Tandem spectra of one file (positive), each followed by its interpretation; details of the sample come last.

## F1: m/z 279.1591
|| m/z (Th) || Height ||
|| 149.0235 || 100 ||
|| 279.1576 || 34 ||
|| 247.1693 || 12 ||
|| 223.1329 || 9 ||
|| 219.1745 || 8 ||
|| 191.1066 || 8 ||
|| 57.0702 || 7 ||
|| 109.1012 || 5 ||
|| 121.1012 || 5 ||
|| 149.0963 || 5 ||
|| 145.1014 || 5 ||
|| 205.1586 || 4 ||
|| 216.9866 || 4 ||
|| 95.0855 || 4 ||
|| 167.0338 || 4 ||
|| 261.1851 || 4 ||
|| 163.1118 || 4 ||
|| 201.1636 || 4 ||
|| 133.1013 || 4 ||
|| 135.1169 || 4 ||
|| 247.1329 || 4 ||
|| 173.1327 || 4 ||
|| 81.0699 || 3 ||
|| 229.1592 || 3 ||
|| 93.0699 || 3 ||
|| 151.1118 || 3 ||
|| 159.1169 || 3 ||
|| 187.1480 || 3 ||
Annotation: C16H23O4+; most likely C16H22O4 as [M+H]+. No structure assigned. Class: Benzene and substituted derivatives. Estimated probability 0.89. tR 20.7 min.
Structure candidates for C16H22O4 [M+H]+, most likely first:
  Dibutyl phthalate, CCCCOC(=O)c1ccccc1C(=O)OCCCC (30%)
  MEHP, CCCCC(CC)COC(=O)c1ccccc1C(=O)O (12%)
  Diisobutyl phthalate, CC(C)COC(=O)c1ccccc1C(=O)OCC(C)C (11%)
  Octyl hydrogen phthalate, CCCCCCCCOC(=O)c1ccccc1C(=O)O (8%)
  other (39%)
Peak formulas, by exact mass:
  279.1576 C16H23O4+ precursor
  223.1329 C13H19O3+ loss of C3H4O
  205.1586 C14H21O+ loss of C2H2O3
  191.1066 C12H15O2+ loss of C4H8O2
  167.0338 C8H7O4+
  149.0963 C10H13O+
  149.0235 C8H5O3+
  145.1014 C11H13+
  121.1012 C9H13+
  109.1012 C8H13+
  95.0855 C7H11+
  57.0702 C4H9+

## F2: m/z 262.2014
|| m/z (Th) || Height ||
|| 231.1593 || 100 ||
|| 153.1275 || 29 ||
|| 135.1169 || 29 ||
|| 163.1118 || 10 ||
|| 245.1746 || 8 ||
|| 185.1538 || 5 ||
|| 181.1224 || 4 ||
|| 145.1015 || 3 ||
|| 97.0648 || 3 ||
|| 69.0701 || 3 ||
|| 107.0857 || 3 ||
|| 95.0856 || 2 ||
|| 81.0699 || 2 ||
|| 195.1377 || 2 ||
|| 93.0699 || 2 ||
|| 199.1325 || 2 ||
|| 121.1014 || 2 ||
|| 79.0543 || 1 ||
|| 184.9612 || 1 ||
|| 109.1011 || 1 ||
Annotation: Tentatively Dimethyl undecanedioate, COC(=O)CCCCCCCCCC(=O)OC or a related isomer (C13H24O4, [M+NH4]+). Estimated probability 0.52. tR 20.6 min.
Structure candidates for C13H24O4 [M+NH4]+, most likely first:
  Dimethyl undecanedioate, COC(=O)CCCCCCCCCC(=O)OC (49%)
  Brassylic acid, O=C(O)CCCCCCCCCCCC(=O)O (3%)
  12-methoxy-12-oxododecanoic acid, COC(=O)CCCCCCCCCCC(=O)O (3%)
  other (45%)
Peak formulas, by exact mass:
  245.1746 C13H25O4+ loss of NH3
  231.1593 C12H23O4+ loss of CH5N
  185.1538 C11H21O2+ loss of C2H7NO2
  163.1118 C11H15O+ loss of C2H13NO3
  153.1275 C10H17O+
  135.1169 C10H15+

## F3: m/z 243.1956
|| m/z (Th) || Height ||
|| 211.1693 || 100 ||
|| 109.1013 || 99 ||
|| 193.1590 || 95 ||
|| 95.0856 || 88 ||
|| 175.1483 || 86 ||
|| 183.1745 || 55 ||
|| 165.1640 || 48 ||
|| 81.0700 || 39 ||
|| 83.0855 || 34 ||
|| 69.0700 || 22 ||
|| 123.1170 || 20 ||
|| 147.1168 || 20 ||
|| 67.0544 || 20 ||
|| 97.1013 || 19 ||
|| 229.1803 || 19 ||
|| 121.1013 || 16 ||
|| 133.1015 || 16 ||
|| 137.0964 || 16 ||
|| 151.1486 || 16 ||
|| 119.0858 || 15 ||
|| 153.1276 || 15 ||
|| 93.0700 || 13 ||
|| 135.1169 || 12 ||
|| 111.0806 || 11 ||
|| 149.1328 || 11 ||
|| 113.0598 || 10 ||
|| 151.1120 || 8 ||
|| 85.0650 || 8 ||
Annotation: C14H27O3+; most likely C14H26O3 as [M+H]+. No structure assigned. Estimated probability 0.88. tR 21.6 min.
Peak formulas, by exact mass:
  229.1803 C13H25O3+ loss of CH2
  211.1693 C13H23O2+ loss of CH4O
  193.1590 C13H21O+ loss of CH6O2
  183.1745 C12H23O+ loss of C2H4O2
  175.1483 C13H19+ loss of CH8O3
  165.1640 C12H21+ loss of C2H6O3
  153.1276 C10H17O+ loss of C4H10O2
  151.1486 C11H19+ loss of C3H8O3
  149.1328 C11H17+ loss of C3H10O3
  147.1168 C11H15+ loss of C3H12O3
  133.1015 C10H13+
  123.1170 C9H15+
  121.1013 C9H13+
  119.0858 C9H11+
  113.0598 C6H9O2+
  111.0806 C7H11O+
  109.1013 C8H13+
  97.1013 C7H13+
  95.0856 C7H11+
  93.0700 C7H9+
  85.0650 C5H9O+
  83.0855 C6H11+
  81.0700 C6H9+
  69.0700 C5H9+
  67.0544 C5H7+

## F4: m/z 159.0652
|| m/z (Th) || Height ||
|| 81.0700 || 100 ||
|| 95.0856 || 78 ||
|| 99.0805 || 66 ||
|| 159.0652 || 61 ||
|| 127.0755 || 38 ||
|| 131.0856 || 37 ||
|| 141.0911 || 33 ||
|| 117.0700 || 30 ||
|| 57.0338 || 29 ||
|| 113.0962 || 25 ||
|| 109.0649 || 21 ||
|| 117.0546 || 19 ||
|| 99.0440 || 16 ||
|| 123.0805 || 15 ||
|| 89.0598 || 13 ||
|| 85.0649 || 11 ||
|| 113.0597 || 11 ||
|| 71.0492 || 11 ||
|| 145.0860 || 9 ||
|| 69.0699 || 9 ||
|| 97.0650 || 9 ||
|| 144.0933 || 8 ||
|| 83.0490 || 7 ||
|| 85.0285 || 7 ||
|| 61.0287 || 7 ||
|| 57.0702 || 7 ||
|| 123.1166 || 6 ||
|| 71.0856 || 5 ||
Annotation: C7H11O4+; most likely C7H10O4 as [M+H]+. No structure assigned. tR 20.9 min.

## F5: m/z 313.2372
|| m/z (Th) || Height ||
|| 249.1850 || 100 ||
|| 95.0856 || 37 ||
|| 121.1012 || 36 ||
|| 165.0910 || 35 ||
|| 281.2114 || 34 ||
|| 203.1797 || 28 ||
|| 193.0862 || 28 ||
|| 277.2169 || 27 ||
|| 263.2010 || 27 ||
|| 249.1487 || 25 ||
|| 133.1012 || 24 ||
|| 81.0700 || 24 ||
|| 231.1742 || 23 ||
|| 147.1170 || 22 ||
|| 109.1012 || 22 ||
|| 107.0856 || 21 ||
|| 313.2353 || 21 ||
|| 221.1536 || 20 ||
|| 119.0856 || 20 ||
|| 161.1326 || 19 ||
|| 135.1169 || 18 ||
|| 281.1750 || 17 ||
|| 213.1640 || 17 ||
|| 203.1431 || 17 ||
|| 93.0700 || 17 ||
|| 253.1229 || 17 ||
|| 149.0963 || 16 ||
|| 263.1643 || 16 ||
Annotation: C18H33O4+; most likely C18H32O4 as [M+H]+. No structure assigned. Estimated probability 0.83. tR 20.4 min.
Peak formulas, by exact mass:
  313.2353 C18H33O4+ precursor
  281.2114 C17H29O3+ loss of CH4O
  277.2169 C18H29O2+ loss of 2 H2O
  263.2010 C17H27O2+ loss of CH6O2
  249.1850 C16H25O2+ loss of C2H8O2
  231.1742 C16H23O+ loss of C2H10O3
  213.1640 C16H21+
  203.1797 C15H23+
  165.0910 C10H13O2+
  161.1326 C12H17+
  149.0963 C10H13O+
  147.1170 C11H15+
  135.1169 C10H15+
  133.1012 C10H13+
  121.1012 C9H13+
  119.0856 C9H11+
  109.1012 C8H13+
  107.0856 C8H11+
  95.0856 C7H11+
  93.0700 C7H9+
  81.0700 C6H9+

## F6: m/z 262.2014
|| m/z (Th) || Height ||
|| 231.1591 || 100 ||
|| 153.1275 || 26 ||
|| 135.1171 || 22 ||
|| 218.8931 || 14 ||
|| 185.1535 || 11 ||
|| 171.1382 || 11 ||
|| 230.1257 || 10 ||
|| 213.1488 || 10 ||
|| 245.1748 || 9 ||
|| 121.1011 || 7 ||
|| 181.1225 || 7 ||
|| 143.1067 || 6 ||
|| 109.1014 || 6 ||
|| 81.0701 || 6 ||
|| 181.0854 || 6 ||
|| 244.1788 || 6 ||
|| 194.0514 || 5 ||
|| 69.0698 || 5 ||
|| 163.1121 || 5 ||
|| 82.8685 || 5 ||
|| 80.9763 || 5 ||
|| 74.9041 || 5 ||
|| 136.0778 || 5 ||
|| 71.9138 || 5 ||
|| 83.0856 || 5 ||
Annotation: Tentatively Dimethyl undecanedioate, COC(=O)CCCCCCCCCC(=O)OC or a related isomer (C13H24O4, [M+NH4]+). Estimated probability 0.52. tR 21.3 min.
Structure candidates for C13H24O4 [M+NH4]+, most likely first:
  Dimethyl undecanedioate, COC(=O)CCCCCCCCCC(=O)OC (31%)
  Brassylic acid, O=C(O)CCCCCCCCCCCC(=O)O (3%)
  12-methoxy-12-oxododecanoic acid, COC(=O)CCCCCCCCCCC(=O)O (3%)
  other (63%)
Peak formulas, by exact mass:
  245.1748 C13H25O4+ loss of NH3
  231.1591 C12H23O4+ loss of CH5N
  213.1488 C12H21O3+ loss of CH7NO
  185.1535 C11H21O2+ loss of C2H7NO2
  181.1225 C11H17O2+ loss of C2H11NO2
  171.1382 C10H19O2+ loss of C3H9NO2
  163.1121 C11H15O+ loss of C2H13NO3
  153.1275 C10H17O+
  143.1067 C8H15O2+
  135.1171 C10H15+
  121.1011 C9H13+
  109.1014 C8H13+
  83.0856 C6H11+
  81.0701 C6H9+
  69.0698 C5H9+

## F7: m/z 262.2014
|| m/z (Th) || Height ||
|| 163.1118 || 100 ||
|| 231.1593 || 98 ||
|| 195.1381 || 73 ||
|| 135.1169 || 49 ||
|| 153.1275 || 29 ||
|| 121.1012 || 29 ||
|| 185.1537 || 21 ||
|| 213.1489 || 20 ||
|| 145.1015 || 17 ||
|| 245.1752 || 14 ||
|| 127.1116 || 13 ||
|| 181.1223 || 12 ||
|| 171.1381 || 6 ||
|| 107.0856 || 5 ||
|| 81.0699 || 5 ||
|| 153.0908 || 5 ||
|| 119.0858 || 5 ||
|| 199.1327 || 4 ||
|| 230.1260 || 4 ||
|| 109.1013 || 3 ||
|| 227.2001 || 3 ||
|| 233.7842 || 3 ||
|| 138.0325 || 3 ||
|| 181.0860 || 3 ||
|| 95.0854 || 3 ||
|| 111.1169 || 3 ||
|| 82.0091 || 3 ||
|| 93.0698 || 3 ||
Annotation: Tentatively Dimethyl undecanedioate, COC(=O)CCCCCCCCCC(=O)OC or a related isomer (C13H24O4, [M+NH4]+). Estimated probability 0.51. tR 20.2 min.
Structure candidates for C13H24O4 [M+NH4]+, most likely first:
  Dimethyl undecanedioate, COC(=O)CCCCCCCCCC(=O)OC (46%)
  Brassylic acid, O=C(O)CCCCCCCCCCCC(=O)O (3%)
  12-methoxy-12-oxododecanoic acid, COC(=O)CCCCCCCCCCC(=O)O (3%)
  other (48%)
Peak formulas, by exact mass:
  245.1752 C13H25O4+ loss of NH3
  231.1593 C12H23O4+ loss of CH5N
  213.1489 C12H21O3+ loss of CH7NO
  195.1381 C12H19O2+ loss of CH9NO2
  185.1537 C11H21O2+ loss of C2H7NO2
  181.1223 C11H17O2+ loss of C2H11NO2
  171.1381 C10H19O2+ loss of C3H9NO2
  163.1118 C11H15O+ loss of C2H13NO3
  153.1275 C10H17O+
  145.1015 C11H13+
  135.1169 C10H15+
  127.1116 C8H15O+
  121.1012 C9H13+
  119.0858 C9H11+
  107.0856 C8H11+
  81.0699 C6H9+

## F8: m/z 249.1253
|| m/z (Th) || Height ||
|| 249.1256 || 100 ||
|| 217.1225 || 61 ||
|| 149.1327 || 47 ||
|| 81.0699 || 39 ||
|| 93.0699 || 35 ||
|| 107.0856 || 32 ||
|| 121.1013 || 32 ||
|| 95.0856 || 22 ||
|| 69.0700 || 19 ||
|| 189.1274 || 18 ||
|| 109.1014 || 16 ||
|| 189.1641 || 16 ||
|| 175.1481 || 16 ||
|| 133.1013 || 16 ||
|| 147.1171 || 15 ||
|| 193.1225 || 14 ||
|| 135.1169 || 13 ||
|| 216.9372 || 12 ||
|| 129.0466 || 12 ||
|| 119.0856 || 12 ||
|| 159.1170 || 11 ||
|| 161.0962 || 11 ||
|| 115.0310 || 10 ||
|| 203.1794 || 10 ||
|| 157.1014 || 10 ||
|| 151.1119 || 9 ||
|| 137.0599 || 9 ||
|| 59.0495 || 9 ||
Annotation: Ion formula C13H22KO2+; adduct and structure open. This ion alone may not settle the call. Estimated probability 0.91. tR 21.0 min.
Peak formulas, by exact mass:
  249.1256 C13H22KO2+ precursor
  175.1481 C13H19+ loss of H3KO2
  159.1170 C12H15+ loss of CH7KO2
  151.1119 C10H15O+ loss of C3H7KO
  149.1327 C11H17+ loss of C2H5KO2
  147.1171 C11H15+
  135.1169 C10H15+
  133.1013 C10H13+
  121.1013 C9H13+
  119.0856 C9H11+
  109.1014 C8H13+
  107.0856 C8H11+
  95.0856 C7H11+
  93.0699 C7H9+
  81.0699 C6H9+
  69.0700 C5H9+
  59.0495 C3H7O+

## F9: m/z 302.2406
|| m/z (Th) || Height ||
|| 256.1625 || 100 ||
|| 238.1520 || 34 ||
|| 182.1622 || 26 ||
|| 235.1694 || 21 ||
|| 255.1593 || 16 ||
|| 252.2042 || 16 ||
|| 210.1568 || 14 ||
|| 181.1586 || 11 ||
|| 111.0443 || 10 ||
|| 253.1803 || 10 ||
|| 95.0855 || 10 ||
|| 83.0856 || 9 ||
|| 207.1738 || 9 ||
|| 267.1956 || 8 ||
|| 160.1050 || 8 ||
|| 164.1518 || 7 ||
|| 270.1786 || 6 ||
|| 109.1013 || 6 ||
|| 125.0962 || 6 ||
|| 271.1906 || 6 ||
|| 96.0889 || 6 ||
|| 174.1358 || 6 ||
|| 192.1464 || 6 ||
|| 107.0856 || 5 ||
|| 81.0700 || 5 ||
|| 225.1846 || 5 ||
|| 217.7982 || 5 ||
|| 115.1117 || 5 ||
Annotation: Ion formula probably C17H33O4+. What was isolated is the M+1 isotope of that ion. tR 20.2 min.

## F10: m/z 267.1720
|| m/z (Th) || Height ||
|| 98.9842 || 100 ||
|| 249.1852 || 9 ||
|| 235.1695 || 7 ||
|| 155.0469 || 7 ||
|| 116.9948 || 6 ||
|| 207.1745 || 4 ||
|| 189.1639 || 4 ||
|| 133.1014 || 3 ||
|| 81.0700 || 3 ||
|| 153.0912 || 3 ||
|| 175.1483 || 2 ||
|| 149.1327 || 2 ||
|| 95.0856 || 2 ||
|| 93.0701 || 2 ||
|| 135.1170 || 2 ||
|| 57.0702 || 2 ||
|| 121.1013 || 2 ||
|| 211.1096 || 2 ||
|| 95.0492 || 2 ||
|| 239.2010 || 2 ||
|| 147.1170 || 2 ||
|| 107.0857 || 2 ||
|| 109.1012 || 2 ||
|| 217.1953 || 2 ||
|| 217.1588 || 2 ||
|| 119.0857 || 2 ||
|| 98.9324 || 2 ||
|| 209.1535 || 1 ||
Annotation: Likely Tributyl phosphate, CCCCOP(=O)(OCCCC)OCCCC (C12H27O4P, [M+H]+). Estimated probability 0.81. tR 20.6 min.
Structure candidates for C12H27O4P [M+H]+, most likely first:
  Tributyl phosphate, CCCCOP(=O)(OCCCC)OCCCC (81%)
  other (19%)
Peak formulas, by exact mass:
  155.0469 C4H12O4P+
  98.9842 H4O4P+

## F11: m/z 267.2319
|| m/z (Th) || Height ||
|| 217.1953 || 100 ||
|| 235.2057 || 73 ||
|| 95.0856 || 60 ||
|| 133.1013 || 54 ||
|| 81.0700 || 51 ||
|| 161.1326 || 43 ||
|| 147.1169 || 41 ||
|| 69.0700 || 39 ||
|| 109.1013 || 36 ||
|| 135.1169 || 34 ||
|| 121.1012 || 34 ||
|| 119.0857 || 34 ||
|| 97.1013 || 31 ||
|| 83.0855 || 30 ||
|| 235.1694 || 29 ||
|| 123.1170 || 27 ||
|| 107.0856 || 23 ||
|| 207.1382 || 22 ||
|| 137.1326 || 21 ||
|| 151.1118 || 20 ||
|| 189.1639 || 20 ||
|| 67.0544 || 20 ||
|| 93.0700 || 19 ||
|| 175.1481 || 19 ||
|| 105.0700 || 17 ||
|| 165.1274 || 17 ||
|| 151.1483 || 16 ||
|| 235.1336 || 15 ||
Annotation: A weak lead: FA 16:1;O methyl ester, C17H32O3, [M+H-H2O]+. Estimated probability 0.55. tR 20.2 min.
Peak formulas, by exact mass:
  235.2057 C16H27O+ loss of CH4O
  217.1953 C16H25+ loss of CH6O2
  189.1639 C14H21+ loss of C3H10O2
  165.1274 C11H17O+
  151.1483 C11H19+
  151.1118 C10H15O+
  137.1326 C10H17+
  135.1169 C10H15+
  133.1013 C10H13+
  123.1170 C9H15+
  121.1012 C9H13+
  119.0857 C9H11+
  109.1013 C8H13+
  107.0856 C8H11+
  105.0700 C8H9+
  97.1013 C7H13+
  95.0856 C7H11+
  93.0700 C7H9+
  83.0855 C6H11+
  81.0700 C6H9+
  69.0700 C5H9+
  67.0544 C5H7+

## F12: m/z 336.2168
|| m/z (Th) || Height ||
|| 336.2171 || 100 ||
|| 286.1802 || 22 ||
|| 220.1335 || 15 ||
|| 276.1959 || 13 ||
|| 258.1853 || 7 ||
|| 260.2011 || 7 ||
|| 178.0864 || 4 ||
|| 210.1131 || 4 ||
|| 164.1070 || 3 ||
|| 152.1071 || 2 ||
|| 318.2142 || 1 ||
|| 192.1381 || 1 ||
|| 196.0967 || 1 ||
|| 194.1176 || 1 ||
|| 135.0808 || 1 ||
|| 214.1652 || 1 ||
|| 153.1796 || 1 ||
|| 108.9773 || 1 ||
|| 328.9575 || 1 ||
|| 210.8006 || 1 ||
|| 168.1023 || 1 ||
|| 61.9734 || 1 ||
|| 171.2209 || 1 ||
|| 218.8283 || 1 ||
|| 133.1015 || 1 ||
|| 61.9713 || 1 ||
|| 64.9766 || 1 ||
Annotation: C19H30NO4+; most likely C19H29NO4 as [M+H]+. No structure assigned. Estimated probability 0.78. tR 21.4 min.
Structure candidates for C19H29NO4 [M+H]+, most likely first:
  methyl 7-[5-(3-oxooct-1-enyl)-1,3-oxazol-4-yl]heptanoate, CCCCCC(=O)C=Cc1ocnc1CCCCCCC(=O)OC (7%)
  CCCC(=O)C1=C(N2CCCCC2)CC(C)(C)C(C(=O)OC)C1=O (4%)
  other (89%)
Peak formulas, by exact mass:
  336.2171 C19H30NO4+ precursor
  286.1802 C18H24NO2+ loss of CH6O2
  276.1959 C17H26NO2+ loss of C2H4O2
  260.2011 C17H26NO+ loss of C2H4O3
  258.1853 C17H24NO+ loss of C2H6O3
  220.1335 C13H18NO2+
  210.1131 C11H16NO3+
  192.1381 C12H18NO+
  178.0864 C10H12NO2+
  164.1070 C10H14NO+
  152.1071 C9H14NO+

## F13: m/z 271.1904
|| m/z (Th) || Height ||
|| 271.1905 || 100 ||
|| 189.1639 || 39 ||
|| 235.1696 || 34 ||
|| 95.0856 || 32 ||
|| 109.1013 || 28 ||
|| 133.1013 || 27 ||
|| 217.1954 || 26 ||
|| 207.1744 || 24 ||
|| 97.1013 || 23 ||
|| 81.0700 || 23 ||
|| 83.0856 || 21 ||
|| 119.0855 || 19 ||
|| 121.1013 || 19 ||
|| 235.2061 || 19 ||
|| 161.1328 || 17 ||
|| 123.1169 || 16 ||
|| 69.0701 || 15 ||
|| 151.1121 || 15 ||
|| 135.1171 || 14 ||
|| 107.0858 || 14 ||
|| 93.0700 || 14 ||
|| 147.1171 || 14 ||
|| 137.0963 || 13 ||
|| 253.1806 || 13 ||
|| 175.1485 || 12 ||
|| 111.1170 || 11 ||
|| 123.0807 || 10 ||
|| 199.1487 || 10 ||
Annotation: C15H27O4+; most likely C15H26O4 as [M+H]+. No structure assigned. Estimated probability 0.83. tR 20.8 min.
Peak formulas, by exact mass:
  271.1905 C15H27O4+ precursor
  253.1806 C15H25O3+ loss of H2O
  235.1696 C15H23O2+ loss of 2 H2O
  207.1744 C14H23O+ loss of CH2O2 + H2O
  199.1487 C15H19+ loss of H8O4
  189.1639 C14H21+ loss of CH6O4
  175.1485 C13H19+ loss of C2H8O4
  161.1328 C12H17+
  151.1121 C10H15O+
  147.1171 C11H15+
  137.0963 C9H13O+
  135.1171 C10H15+
  133.1013 C10H13+
  123.1169 C9H15+
  123.0807 C8H11O+
  121.1013 C9H13+
  119.0855 C9H11+
  111.1170 C8H15+
  109.1013 C8H13+
  107.0858 C8H11+
  97.1013 C7H13+
  95.0856 C7H11+
  93.0700 C7H9+
  83.0856 C6H11+
  81.0700 C6H9+
  69.0701 C5H9+

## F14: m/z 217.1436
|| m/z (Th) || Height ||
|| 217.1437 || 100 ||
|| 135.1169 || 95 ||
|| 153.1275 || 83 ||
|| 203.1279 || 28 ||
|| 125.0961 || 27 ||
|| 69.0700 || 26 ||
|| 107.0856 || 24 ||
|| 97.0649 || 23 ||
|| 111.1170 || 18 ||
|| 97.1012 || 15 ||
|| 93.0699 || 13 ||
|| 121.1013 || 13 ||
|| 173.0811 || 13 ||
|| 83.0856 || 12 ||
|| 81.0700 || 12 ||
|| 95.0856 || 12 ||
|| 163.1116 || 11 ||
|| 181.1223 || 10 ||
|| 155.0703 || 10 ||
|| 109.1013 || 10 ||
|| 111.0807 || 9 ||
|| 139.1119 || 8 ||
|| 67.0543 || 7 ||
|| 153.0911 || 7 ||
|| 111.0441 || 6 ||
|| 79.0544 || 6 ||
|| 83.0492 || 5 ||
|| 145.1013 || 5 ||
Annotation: Likely Undecanedioic acid, O=C(O)CCCCCCCCCC(=O)O (C11H20O4, [M+H]+). Estimated probability 0.85. tR 20.6 min.
Structure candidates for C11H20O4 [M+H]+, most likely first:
  Undecanedioic acid, O=C(O)CCCCCCCCCC(=O)O (85%)
  other (15%)
Peak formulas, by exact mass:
  217.1437 C11H21O4+ precursor
  203.1279 C10H19O4+ loss of CH2
  181.1223 C11H17O2+ loss of 2 H2O
  173.0811 C8H13O4+ loss of C3H8
  163.1116 C11H15O+ loss of 3 H2O
  155.0703 C8H11O3+ loss of C3H10O
  153.1275 C10H17O+ loss of CH2O2 + H2O
  153.0911 C9H13O2+ loss of C2H8O2
  145.1013 C11H13+ loss of H8O4
  139.1119 C9H15O+ loss of C2H6O3
  135.1169 C10H15+ loss of CH6O4
  125.0961 C8H13O+ loss of C3H8O3
  121.1013 C9H13+ loss of C2H8O4
  111.1170 C8H15+
  111.0807 C7H11O+
  111.0441 C6H7O2+
  109.1013 C8H13+
  107.0856 C8H11+
  97.1012 C7H13+
  97.0649 C6H9O+
  95.0856 C7H11+
  93.0699 C7H9+
  83.0856 C6H11+
  83.0492 C5H7O+
  81.0700 C6H9+
  79.0544 C6H7+
  69.0700 C5H9+
  67.0543 C5H7+

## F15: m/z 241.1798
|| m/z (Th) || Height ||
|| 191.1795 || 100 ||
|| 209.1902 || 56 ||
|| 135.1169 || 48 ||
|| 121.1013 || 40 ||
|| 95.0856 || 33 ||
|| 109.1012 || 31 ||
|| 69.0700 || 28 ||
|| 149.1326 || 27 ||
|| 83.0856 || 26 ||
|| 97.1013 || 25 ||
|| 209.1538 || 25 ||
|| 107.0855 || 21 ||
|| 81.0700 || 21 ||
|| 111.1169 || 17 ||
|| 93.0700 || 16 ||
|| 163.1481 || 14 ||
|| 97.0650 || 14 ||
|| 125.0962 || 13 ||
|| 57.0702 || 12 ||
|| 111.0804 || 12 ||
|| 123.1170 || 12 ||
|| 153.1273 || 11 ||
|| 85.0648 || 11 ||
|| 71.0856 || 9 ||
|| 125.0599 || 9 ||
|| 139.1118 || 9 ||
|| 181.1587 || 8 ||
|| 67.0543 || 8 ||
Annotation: Ion formula C14H25O3+; adduct and structure open. Estimated probability 1.00. tR 21.5 min.
Peak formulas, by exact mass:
  209.1538 C13H21O2+ loss of CH4O
  181.1587 C12H21O+ loss of C2H4O2
  163.1481 C12H19+ loss of C2H6O3
  153.1273 C10H17O+ loss of C4H8O2
  149.1326 C11H17+ loss of C3H8O3
  139.1118 C9H15O+
  135.1169 C10H15+
  125.0962 C8H13O+
  125.0599 C7H9O2+
  123.1170 C9H15+
  121.1013 C9H13+
  111.1169 C8H15+
  111.0804 C7H11O+
  109.1012 C8H13+
  107.0855 C8H11+
  97.1013 C7H13+
  97.0650 C6H9O+
  95.0856 C7H11+
  93.0700 C7H9+
  85.0648 C5H9O+
  83.0856 C6H11+
  81.0700 C6H9+
  71.0856 C5H11+
  69.0700 C5H9+
  67.0543 C5H7+
  57.0702 C4H9+

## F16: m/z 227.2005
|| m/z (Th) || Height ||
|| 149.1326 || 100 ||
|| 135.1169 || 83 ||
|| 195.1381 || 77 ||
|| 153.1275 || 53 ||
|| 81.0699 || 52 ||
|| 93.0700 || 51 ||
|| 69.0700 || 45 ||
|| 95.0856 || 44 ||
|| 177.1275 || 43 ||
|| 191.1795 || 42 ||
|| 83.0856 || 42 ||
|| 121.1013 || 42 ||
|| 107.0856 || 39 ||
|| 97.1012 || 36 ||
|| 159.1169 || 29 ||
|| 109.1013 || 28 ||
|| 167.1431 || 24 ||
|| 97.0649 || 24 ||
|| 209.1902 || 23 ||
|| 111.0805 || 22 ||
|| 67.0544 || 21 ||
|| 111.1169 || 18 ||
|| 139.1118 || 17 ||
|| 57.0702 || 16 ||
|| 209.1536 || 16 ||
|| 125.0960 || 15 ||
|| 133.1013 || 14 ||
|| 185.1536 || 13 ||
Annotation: C14H27O2+; most likely C14H26O2 as [M+H]+. No structure assigned. Estimated probability 0.85. tR 21.4 min.
Peak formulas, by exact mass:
  209.1902 C14H25O+ loss of H2O
  191.1795 C14H23+ loss of 2 H2O
  185.1536 C11H21O2+ loss of C3H6
  167.1431 C11H19O+ loss of C3H8O
  153.1275 C10H17O+ loss of C4H10O
  149.1326 C11H17+ loss of C3H10O2
  139.1118 C9H15O+ loss of C5H12O
  125.0960 C8H13O+
  121.1013 C9H13+
  111.1169 C8H15+
  111.0805 C7H11O+
  109.1013 C8H13+
  107.0856 C8H11+
  97.1012 C7H13+
  97.0649 C6H9O+
  95.0856 C7H11+
  93.0700 C7H9+
  83.0856 C6H11+
  81.0699 C6H9+
  69.0700 C5H9+
  67.0544 C5H7+
  57.0702 C4H9+

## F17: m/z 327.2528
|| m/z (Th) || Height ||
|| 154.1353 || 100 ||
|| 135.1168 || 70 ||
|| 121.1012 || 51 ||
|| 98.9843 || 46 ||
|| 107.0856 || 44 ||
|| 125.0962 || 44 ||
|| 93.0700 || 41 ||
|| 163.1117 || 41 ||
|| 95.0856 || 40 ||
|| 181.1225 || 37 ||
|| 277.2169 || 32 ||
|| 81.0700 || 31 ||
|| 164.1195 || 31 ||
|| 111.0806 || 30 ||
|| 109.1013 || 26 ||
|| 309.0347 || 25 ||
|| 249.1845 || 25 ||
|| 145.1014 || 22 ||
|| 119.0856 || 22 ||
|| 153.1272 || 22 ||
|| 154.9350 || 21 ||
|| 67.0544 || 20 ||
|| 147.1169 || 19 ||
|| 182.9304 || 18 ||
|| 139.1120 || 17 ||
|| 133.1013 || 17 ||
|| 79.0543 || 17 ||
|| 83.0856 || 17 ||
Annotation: C19H35O4+; most likely C19H34O4 as [M+H]+. No structure assigned. Estimated probability 0.86. tR 20.8 min.
Peak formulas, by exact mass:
  277.2169 C18H29O2+ loss of CH6O2
  249.1845 C16H25O2+ loss of C3H10O2
  181.1225 C11H17O2+
  164.1195 C11H16O+•
  163.1117 C11H15O+
  153.1272 C10H17O+
  147.1169 C11H15+
  145.1014 C11H13+
  139.1120 C9H15O+
  135.1168 C10H15+
  133.1013 C10H13+
  125.0962 C8H13O+
  121.1012 C9H13+
  119.0856 C9H11+
  111.0806 C7H11O+
  109.1013 C8H13+
  107.0856 C8H11+
  95.0856 C7H11+
  93.0700 C7H9+
  83.0856 C6H11+
  81.0700 C6H9+
  79.0543 C6H7+
  67.0544 C5H7+

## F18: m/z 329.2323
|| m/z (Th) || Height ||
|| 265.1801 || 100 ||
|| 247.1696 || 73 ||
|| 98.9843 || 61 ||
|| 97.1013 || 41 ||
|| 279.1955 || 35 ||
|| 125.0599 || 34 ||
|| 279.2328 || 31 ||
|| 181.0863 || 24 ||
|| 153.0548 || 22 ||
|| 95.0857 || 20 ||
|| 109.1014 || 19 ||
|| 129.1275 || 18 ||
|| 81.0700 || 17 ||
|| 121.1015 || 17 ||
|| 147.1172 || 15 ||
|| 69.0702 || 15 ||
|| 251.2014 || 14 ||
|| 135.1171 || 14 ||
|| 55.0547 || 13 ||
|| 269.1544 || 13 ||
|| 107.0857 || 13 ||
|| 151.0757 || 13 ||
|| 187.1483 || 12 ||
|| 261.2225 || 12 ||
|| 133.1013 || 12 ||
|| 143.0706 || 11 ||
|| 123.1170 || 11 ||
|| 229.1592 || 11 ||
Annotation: C18H33O5+; most likely C18H32O5 as [M+H]+. No structure assigned. Estimated probability 0.85. tR 20.6 min.
Peak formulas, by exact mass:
  279.1955 C17H27O3+ loss of CH6O2
  265.1801 C16H25O3+ loss of C2H8O2
  251.2014 C16H27O2+ loss of C2H6O3
  247.1696 C16H23O2+ loss of C2H10O3
  229.1592 C16H21O+
  153.0548 C8H9O3+
  151.0757 C9H11O2+
  147.1172 C11H15+
  143.0706 C7H11O3+
  135.1171 C10H15+
  133.1013 C10H13+
  129.1275 C8H17O+
  125.0599 C7H9O2+
  123.1170 C9H15+
  121.1015 C9H13+
  109.1014 C8H13+
  107.0857 C8H11+
  97.1013 C7H13+
  95.0857 C7H11+
  81.0700 C6H9+
  69.0702 C5H9+
  55.0547 C4H7+

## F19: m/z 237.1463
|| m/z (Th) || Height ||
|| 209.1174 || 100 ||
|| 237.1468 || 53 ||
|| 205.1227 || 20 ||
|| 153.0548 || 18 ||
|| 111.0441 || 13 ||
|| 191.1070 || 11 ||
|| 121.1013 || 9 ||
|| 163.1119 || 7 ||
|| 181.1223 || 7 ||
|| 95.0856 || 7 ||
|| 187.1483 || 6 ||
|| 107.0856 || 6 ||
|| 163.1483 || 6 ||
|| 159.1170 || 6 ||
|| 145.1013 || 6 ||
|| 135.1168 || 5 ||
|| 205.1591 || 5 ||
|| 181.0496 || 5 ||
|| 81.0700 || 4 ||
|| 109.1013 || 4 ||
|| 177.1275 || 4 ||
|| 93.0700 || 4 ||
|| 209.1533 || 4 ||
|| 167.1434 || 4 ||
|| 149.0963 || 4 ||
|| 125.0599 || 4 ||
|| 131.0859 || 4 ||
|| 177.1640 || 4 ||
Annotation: Ion formula C12H22NaO3+; adduct and structure open. This ion alone may not settle the call. Much of the strong signal is not assigned to this ion. tR 20.4 min.

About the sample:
Source given for the study: environmental samples
Material: algae extract 45% in marine DOM
Extract: PPL solid-phase extraction
Method: laboratory 24
Study: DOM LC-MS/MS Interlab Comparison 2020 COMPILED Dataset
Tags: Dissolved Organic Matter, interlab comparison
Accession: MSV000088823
